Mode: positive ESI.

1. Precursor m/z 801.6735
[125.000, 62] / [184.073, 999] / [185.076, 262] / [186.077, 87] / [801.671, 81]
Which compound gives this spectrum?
Probably SM 41:2;O2, C46H91N2O6P, as [M+H]+. The selected precursor is its M+2 isotope peak. Retention 8.6 min. Energy setting: 35.

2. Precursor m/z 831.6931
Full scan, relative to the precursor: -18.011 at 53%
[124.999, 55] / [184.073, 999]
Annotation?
Likely formula C47H95N2O7P ([M+H]+, ion C47H96N2O7P+). Retention 8.6 min. Energy setting: 35.
Peak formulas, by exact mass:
- m/z 124.999 C2H6O4P+
- m/z 184.073 C5H15NO4P+

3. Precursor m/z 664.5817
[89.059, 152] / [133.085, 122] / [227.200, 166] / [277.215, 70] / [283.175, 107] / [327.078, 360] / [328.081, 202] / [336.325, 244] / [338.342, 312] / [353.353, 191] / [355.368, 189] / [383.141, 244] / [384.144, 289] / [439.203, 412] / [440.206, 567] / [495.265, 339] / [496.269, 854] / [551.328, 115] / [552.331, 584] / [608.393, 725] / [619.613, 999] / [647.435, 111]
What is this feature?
Ion formula C39H79NNaO5+; adduct and structure open. Another ion of the same compound would help confirm this. Much of the strong signal is not assigned to this ion. The spectrum may be mixed. Retention 8.6 min. Energy setting: 35.

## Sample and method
Source: Homo sapiens
MS platform: Obitrap ID-X Tribrid
Study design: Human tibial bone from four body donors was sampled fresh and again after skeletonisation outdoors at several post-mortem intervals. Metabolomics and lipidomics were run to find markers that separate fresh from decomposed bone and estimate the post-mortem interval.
Clinical group: deceased body donor
Time: 219 days post-mortem
Method: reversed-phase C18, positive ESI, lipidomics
Decomposition stage: Skeletonised
Material: tibial bone
Dataset: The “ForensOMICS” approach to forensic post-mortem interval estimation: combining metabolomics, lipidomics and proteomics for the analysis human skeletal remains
